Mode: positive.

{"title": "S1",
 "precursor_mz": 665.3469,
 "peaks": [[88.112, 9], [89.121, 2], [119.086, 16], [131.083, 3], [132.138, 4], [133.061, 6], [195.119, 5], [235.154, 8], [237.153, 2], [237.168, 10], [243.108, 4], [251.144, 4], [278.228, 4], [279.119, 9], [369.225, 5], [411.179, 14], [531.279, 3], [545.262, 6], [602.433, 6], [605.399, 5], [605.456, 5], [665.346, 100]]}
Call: Small ions: 132.138 C7H18NO+, 119.086 C9H11+, 88.112 C5H14N+. No confident formula. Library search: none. It comes off at 4.3 min.

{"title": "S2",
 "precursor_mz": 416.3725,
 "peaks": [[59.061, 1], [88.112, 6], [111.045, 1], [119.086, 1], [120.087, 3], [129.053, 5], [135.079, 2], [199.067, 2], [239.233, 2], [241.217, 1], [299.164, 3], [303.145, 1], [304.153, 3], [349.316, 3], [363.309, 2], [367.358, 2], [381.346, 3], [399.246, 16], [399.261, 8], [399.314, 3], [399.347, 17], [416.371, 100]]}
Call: Best ion formula, uncertain: C24H50NO4+. It comes off at 4.1 min.

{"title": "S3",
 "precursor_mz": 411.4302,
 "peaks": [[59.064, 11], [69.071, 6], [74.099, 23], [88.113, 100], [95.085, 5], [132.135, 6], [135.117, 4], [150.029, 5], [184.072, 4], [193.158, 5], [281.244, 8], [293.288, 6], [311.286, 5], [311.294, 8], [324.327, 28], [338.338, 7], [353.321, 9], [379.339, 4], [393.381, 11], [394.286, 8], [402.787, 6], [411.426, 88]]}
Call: Small ions: 95.085 C7H11+, 88.113 C5H14N+. Tentative formulas, best first: C26H55N2O+ 0.11. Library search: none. It comes off at 4.4 min.

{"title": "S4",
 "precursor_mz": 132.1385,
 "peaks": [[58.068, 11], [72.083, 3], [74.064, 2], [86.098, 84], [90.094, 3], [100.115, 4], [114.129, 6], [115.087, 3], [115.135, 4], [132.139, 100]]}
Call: Best ion formula, uncertain: C7H18NO+. This spectrum alone may not be enough to confirm it. It comes off at 4.3 min.

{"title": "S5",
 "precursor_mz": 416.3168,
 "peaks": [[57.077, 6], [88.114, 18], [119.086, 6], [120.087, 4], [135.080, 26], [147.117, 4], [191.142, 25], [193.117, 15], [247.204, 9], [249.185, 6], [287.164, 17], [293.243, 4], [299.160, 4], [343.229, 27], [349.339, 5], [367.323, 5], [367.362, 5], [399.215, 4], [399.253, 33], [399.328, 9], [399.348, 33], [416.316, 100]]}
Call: Best ion formula, uncertain: C26H42NO3+. A better scan would help confirm this. It comes off at 4.3 min.

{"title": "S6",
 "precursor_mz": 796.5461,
 "peaks": [[184.072, 6], [613.477, 8], [737.469, 14, "C39H71NaO9P+ loss of C3H9N"], [778.535, 22, "C42H78NNaO8P+ loss of H2O"], [796.544, 100, "precursor"]]}
Call: A weak lead: PC 34:2;O, C42H80NO9P, [M+Na]+. This ion alone may not settle the call. It comes off at 4.4 min.

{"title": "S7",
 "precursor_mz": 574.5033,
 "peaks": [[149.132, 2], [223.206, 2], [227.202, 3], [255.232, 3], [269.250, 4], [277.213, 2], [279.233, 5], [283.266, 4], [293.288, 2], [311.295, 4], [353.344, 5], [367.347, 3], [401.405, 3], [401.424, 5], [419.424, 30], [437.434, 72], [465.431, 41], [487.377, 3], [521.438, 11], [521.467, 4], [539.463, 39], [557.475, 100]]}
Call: Tentative formulas, best first: C33H68NO6+ 0.88. Assuming C33H68NO6+: fragment formulas: 557.475 C33H65O6+, 465.431 C30H57O3+, 437.434 C29H57O2+, 279.233 C18H31O2+. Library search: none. It comes off at 4.2 min.

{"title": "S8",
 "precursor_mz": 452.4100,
 "peaks": [[59.065, 4], [60.063, 2], [121.102, 3], [135.123, 3], [149.131, 3], [174.149, 6, "C9H20NO2+"], [189.164, 2], [239.146, 7], [279.230, 3], [305.246, 4], [305.287, 2], [381.359, 3], [399.359, 2], [399.382, 2], [417.315, 4], [417.372, 100, "C28H49O2+ loss of H2O + NH3"], [435.180, 2], [435.315, 5], [435.382, 81, "C28H51O3+ loss of NH3"], [452.409, 24, "precursor"]]}
Call: C28H54NO3+; most likely C28H50O3 as [M+NH4]+. No structure assigned. It comes off at 4.0 min.
Candidates for C28H50O3 [M+NH4]+, with the chance of each: 15-(5-nonylfuran-2-yl)pentadecanoic acid, CCCCCCCCCc1ccc(CCCCCCCCCCCCCCC(=O)O)o1 40%; none of these 60%

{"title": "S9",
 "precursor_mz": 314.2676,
 "peaks": [[81.073, 6], [88.113, 7], [91.056, 5], [93.069, 8, "C7H9+"], [109.098, 6], [121.101, 8, "C9H13+ loss of C9H23NO3"], [131.086, 9, "C10H11+ loss of C8H25NO3"], [149.021, 7], [149.095, 8, "C10H13O+ loss of C8H23NO2"], [150.025, 8], [153.089, 5], [155.143, 5, "C10H19O+ loss of C8H17NO2"], [159.117, 8, "C12H15+ loss of C6H21NO3"], [181.159, 5, "C12H21O+ loss of C6H15NO2"], [219.214, 12], [243.214, 17], [261.225, 21], [279.193, 11], [279.233, 100, "C18H31O2+ loss of H2O + NH3"], [281.046, 6], [297.166, 6], [297.242, 60, "C18H33O3+ loss of NH3"]]}
Call: C18H36NO3+; most likely C18H32O3 as [M+NH4]+. No structure assigned. It comes off at 4.3 min.

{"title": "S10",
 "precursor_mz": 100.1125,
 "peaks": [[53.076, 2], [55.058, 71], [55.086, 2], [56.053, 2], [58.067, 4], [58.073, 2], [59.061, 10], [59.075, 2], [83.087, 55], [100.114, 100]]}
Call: Precursor loses NH3 to 83.087. No confident formula. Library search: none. It comes off at 4.3 min.

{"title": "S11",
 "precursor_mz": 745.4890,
 "peaks": [[163.111, 5, "C11H15O+"], [219.174, 100, "C15H23O+"], [672.400, 4], [728.460, 17, "C44H62N3O6+ loss of NH3"], [745.487, 94, "precursor"]]}
Call: Tentatively CC(C)(C)c1cc(Cn2c(=O)n(Cc3cc(C(C)(C)C)c(O)c(C(C)(C)C)c3)c(=O)n(Cc3cc(C(C)(C)C)c(O)c(C(C)(C)C)c3)c2=O)ccc1O (C44H61N3O6, [M+NH4]+). It comes off at 4.2 min.
Candidates for C44H61N3O6 [M+NH4]+, with the chance of each: CC(C)(C)c1cc(Cn2c(=O)n(Cc3cc(C(C)(C)C)c(O)c(C(C)(C)C)c3)c(=O)n(Cc3cc(C(C)(C)C)c(O)c(C(C)(C)C)c3)c2=O)ccc1O 67%; none of these 33%

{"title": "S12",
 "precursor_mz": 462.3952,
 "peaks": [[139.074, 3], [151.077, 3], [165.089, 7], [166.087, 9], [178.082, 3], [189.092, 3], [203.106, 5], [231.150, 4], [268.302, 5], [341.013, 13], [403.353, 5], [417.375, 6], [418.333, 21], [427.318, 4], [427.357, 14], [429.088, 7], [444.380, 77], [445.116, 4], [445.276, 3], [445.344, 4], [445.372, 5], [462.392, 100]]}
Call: Best ion formula, uncertain: C29H52NO3+. A better scan would help confirm this. It comes off at 4.0 min.

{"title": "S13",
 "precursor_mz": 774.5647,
 "peaks": [[184.073, 21, "C5H15NO4P+"], [756.550, 100, "C42H79NO8P+ loss of H2O"], [774.560, 53, "precursor"]]}
Call: Probably PC 34:2;O, C42H80NO9P, as [M+H]+. It comes off at 4.4 min.

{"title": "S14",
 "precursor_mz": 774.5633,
 "peaks": [[184.073, 17, "C5H15NO4P+"], [756.552, 100, "C42H79NO8P+ loss of H2O"], [774.559, 30, "precursor"]]}
Call: Probably PC 34:2;O, C42H80NO9P, as [M+H]+. It comes off at 4.0 min.

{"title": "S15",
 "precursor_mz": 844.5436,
 "peaks": [[661.477, 10], [785.469, 15, "C43H71NaO9P+ loss of C3H9N"], [826.591, 1], [844.545, 100, "precursor"]]}
Call: Probably PC 38:6;O, C46H80NO9P, as [M+Na]+. It comes off at 4.3 min.

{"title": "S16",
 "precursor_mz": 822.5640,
 "peaks": [[184.073, 21, "C5H15NO4P+"], [763.480, 4], [804.550, 100, "C46H79NO8P+ loss of H2O"], [822.560, 88, "precursor"]]}
Call: Probably PC 38:6;O, C46H80NO9P, as [M+H]+. It comes off at 4.4 min.

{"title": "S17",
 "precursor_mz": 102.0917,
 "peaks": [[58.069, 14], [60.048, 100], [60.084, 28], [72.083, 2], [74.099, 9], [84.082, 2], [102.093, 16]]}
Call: Best ion formula, uncertain: C5H12NO+. Much of the strong signal is not assigned to this ion. It comes off at 4.4 min.

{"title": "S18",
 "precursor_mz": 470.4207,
 "peaks": [[83.087, 5], [88.114, 5], [100.112, 53, "C6H14N+"], [132.140, 9], [133.092, 4], [139.109, 3], [161.125, 3], [295.261, 3], [351.253, 4], [389.375, 4], [403.339, 2], [403.361, 3], [407.386, 6, "C27H51O2+ loss of CH5NO2"], [407.394, 5], [417.371, 9, "C28H49O2+ loss of 2 H2O + NH3"], [421.368, 7, "C27H49O3+ loss of CH7NO"], [435.389, 17], [453.355, 5], [453.380, 4], [453.399, 12], [453.436, 4], [470.419, 100, "precursor"]]}
Call: Best ion formula, uncertain: C28H56NO4+. It comes off at 4.1 min.

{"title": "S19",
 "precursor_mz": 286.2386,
 "peaks": [[59.065, 6], [81.072, 5], [88.111, 5], [93.069, 4, "C7H9+ loss of C9H23NO3"], [123.117, 5, "C9H15+ loss of C7H17NO3"], [127.077, 5], [127.111, 4], [135.080, 5, "C9H11O+ loss of C7H21NO2"], [141.130, 7], [149.135, 4], [155.147, 6], [191.180, 5, "C14H23+ loss of C2H9NO3"], [205.190, 7], [215.176, 10], [223.206, 6, "C15H27O+ loss of CH5NO2"], [233.189, 15, "C16H25O+ loss of 2 H2O + NH3"], [233.232, 4], [251.200, 65, "C16H27O2+ loss of H2O + NH3"], [269.139, 6], [269.212, 100, "C16H29O3+ loss of NH3"], [269.253, 10], [286.240, 44, "precursor"]]}
Call: Best ion formula, uncertain: C16H32NO3+. It comes off at 4.3 min.

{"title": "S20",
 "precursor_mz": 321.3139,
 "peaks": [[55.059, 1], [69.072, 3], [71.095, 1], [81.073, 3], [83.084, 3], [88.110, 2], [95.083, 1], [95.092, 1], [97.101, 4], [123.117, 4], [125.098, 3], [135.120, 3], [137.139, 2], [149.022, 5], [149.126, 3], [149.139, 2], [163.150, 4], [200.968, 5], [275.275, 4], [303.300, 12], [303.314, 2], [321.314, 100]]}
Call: The ion is C22H41O+. This ion alone may not settle the call. It comes off at 4.5 min.

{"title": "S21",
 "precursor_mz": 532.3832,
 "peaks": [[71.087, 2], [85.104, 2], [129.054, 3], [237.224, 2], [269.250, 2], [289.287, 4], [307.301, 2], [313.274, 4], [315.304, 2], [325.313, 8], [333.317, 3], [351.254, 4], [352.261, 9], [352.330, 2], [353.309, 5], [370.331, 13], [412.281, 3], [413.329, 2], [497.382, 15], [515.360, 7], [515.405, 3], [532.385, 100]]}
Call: Precursor loses NH3 to 515.360, C6H10O5 to 370.331. No confident formula. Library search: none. It comes off at 4.2 min.

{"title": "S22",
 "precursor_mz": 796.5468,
 "peaks": [[184.073, 23], [737.468, 3], [778.535, 100, "C42H78NNaO8P+ loss of H2O"], [796.546, 98, "precursor"]]}
Call: A weak lead: PC 34:2;O, C42H80NO9P, [M+Na]+. This ion alone may not settle the call. It comes off at 4.0 min.

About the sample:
Study design: Glioblastoma stem-like cells (GSC 8-11) were transduced with lentiviral shRNA against ACADM (two hairpins) or a scrambled control to see how lipid levels change when ACADM is knocked down. Each sample was split into four replicates for lipidomics.
Run type: pooled QC
Title: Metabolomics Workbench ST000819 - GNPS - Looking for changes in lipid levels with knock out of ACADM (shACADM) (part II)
